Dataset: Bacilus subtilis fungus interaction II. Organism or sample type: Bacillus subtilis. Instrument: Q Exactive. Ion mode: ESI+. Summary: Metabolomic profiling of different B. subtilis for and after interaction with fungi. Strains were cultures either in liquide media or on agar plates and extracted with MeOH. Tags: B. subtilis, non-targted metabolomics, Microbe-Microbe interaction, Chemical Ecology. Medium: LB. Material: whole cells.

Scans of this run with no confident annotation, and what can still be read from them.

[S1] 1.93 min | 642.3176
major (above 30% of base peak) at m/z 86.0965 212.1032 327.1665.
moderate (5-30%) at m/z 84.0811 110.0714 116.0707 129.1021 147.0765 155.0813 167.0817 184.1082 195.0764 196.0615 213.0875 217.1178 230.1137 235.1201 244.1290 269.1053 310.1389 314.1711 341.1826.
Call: Small ions: 147.0765 C5H11N2O3+, 116.0707 C5H10NO2+, 86.0965 C5H12N+, 84.0811 C5H10N+. Possible markers: 86.0965 (leucine or isoleucine immonium). No formula scored well. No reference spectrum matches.

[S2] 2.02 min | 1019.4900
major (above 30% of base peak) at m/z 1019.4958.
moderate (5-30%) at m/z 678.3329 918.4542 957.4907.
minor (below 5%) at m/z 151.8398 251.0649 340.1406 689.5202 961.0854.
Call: Tentative composition C46H68N12NaO13+. This ion alone may not settle the call. Confidence 0.68.
Peak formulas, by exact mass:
  1019.4958 C46H68N12NaO13+ (precursor)
  957.4907 C45H66N12NaO10+ loss of CH2O3

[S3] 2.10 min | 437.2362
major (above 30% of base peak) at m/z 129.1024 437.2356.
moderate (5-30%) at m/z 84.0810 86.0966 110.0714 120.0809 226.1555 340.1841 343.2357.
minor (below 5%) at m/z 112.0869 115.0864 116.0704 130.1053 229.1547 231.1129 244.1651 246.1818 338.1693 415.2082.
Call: Small ions: 120.0809 C8H10N+, 115.0864 C5H11N2O+, 112.0869 C5H10N3+, 86.0966 C5H12N+, 84.0810 C5H10N+. Possible markers: 120.0809 (phenylalanine immonium), 86.0966 (leucine or isoleucine immonium), 84.0810 (lysine or pipecolate immonium). No formula scored well. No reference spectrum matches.

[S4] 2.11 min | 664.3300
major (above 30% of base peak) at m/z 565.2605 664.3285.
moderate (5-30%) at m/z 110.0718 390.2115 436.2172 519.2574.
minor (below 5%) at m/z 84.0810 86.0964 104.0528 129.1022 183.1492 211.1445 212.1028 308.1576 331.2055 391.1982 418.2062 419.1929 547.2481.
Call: Ion C28H47N7NaO10+, likely [M+Na]+ of C28H47N7O10; structure open. Confidence 0.89.
Peak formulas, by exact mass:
  664.3285 C28H47N7NaO10+ (precursor)
  547.2481 C23H36N6NaO8+
  212.1028 C9H14N3O3+
  211.1445 C11H19N2O2+
  183.1492 C10H19N2O+
  129.1022 C6H13N2O+
  110.0718 C5H8N3+
  86.0964 C5H12N+
  84.0810 C5H10N+

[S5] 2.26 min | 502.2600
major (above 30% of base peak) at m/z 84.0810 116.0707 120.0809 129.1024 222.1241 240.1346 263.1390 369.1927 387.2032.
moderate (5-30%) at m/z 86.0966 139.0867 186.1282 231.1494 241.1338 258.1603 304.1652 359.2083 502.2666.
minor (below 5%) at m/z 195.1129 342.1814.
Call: Small ions: 120.0809 C8H10N+, 116.0707 C5H10NO2+, 86.0966 C5H12N+, 84.0810 C5H10N+. Possible markers: 120.0809 (phenylalanine immonium), 84.0810 (lysine or pipecolate immonium). No formula scored well. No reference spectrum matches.

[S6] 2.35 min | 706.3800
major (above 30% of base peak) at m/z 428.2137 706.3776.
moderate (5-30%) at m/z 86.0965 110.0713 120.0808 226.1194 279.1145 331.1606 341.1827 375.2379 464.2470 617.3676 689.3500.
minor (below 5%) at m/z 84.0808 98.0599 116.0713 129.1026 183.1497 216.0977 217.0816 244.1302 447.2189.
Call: Ion C31H53N7NaO10+, likely [M+Na]+ of C31H53N7O10; structure open. This scan alone may not settle the call. Confidence 0.70.
Peak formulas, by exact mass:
  706.3776 C31H53N7NaO10+ (precursor)
  689.3500 C31H50N6NaO10+ loss of NH3
  183.1497 C10H19N2O+
  129.1026 C6H13N2O+
  120.0808 C8H10N+
  116.0713 C5H10NO2+
  110.0713 C5H8N3+
  98.0599 C5H8NO+
  86.0965 C5H12N+
  84.0808 C5H10N+

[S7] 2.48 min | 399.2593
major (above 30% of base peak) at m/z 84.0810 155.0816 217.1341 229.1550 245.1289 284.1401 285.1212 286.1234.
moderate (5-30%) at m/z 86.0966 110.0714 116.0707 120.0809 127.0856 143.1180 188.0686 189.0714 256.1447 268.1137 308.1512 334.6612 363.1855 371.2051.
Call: Small ions: 120.0809 C8H10N+, 116.0707 C5H10NO2+, 86.0966 C5H12N+, 84.0810 C5H10N+. Possible markers: 120.0809 (phenylalanine immonium), 86.0966 (leucine or isoleucine immonium), 84.0810 (lysine or pipecolate immonium). No formula scored well. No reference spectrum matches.

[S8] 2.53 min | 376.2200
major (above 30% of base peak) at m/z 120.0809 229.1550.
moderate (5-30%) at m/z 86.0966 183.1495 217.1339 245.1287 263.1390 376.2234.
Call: Small ions: 120.0809 C8H10N+, 86.0966 C5H12N+. Possible markers: 120.0809 (phenylalanine immonium). No formula scored well. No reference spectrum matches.

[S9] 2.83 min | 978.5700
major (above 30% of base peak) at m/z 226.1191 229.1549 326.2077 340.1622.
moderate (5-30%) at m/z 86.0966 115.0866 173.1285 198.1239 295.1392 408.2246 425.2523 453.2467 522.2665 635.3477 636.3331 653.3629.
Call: Ion C45H76N11O13+, likely [M+H]+ of C45H75N11O13; structure open. Confidence 0.76.
Peak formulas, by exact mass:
  229.1549 C11H21N2O3+
  226.1191 C10H16N3O3+
  198.1239 C9H16N3O2+
  173.1285 C8H17N2O2+
  115.0866 C5H11N2O+
  86.0966 C5H12N+

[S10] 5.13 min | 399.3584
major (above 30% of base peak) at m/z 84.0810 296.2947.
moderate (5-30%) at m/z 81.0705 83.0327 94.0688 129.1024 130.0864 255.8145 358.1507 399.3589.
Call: [M+H]+ of C23H46N2O3; a weak lead is pendecamaine, CCCCCCCCCCCCCCCC(=O)NCCC[N+](C)(C)CC(=O)[O-] or something close to it. Likely class: Carboxylic acids and derivatives. Confidence 0.67.
Peak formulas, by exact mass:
  399.3589 C23H47N2O3+ (precursor)
  296.2947 C19H38NO+
  130.0864 C6H12NO2+
  129.1024 C6H13N2O+
  84.0810 C5H10N+
  81.0705 C6H9+
Candidates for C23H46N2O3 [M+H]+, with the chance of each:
  pendecamaine, CCCCCCCCCCCCCCCC(=O)NCCC[N+](C)(C)CC(=O)[O-]: 67%
  none of these: 33%

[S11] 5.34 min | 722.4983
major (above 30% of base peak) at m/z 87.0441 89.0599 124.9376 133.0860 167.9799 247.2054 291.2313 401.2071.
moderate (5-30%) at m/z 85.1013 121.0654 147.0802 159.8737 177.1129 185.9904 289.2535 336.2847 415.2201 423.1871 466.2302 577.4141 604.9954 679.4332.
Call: Small ions: 121.0654 C8H9O+, 89.0599 C4H9O2+, 87.0441 C4H7O2+, 85.1013 C6H13+. Possible markers: 89.0599 (polyethylene glycol unit). No formula scored well. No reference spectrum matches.

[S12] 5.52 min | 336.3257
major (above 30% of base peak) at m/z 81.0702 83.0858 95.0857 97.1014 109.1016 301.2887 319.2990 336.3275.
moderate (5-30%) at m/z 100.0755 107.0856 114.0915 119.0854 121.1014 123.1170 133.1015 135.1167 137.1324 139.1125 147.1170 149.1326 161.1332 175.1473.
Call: Composition C22H42NO+; not identified further. Confidence 0.99.
Peak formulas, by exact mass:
  336.3275 C22H42NO+ (precursor)
  319.2990 C22H39O+ loss of NH3
  301.2887 C22H37+ loss of H2O + NH3
  175.1473 C13H19+
  161.1332 C12H17+
  149.1326 C11H17+
  147.1170 C11H15+
  139.1125 C9H15O+
  137.1324 C10H17+
  135.1167 C10H15+
  133.1015 C10H13+
  123.1170 C9H15+
  121.1014 C9H13+
  119.0854 C9H11+
  114.0915 C6H12NO+
  109.1016 C8H13+
  107.0856 C8H11+
  100.0755 C5H10NO+
  97.1014 C7H13+
  95.0857 C7H11+
  83.0858 C6H11+
  81.0702 C6H9+

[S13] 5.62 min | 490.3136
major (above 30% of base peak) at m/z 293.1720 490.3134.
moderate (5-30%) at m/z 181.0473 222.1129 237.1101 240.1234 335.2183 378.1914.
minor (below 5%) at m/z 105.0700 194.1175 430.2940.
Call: Small ions: 105.0700 C8H9+. Tentative formulas, best first: C26H45NNaO6+ 0.11. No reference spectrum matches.

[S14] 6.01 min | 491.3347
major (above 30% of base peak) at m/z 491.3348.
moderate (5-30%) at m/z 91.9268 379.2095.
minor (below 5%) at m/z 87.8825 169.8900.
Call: Tentative composition C27H48NaO6+. Confidence 0.61.
Peak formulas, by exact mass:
  491.3348 C27H48NaO6+ (precursor)
  379.2095 C19H32NaO6+

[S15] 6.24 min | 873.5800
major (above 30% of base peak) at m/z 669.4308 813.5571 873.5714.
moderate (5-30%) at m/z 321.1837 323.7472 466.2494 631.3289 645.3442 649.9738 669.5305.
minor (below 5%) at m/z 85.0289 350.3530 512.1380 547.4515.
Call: Neutral losses: C2H4O2 to 813.5571. Small ions: 85.0289 C4H5O2+. No formula scored well. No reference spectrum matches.

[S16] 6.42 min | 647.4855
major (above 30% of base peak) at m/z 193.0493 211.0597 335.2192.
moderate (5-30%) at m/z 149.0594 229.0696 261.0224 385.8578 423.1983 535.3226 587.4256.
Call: Tentative formulas, best first: C37H68NaO7+ 0.23. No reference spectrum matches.
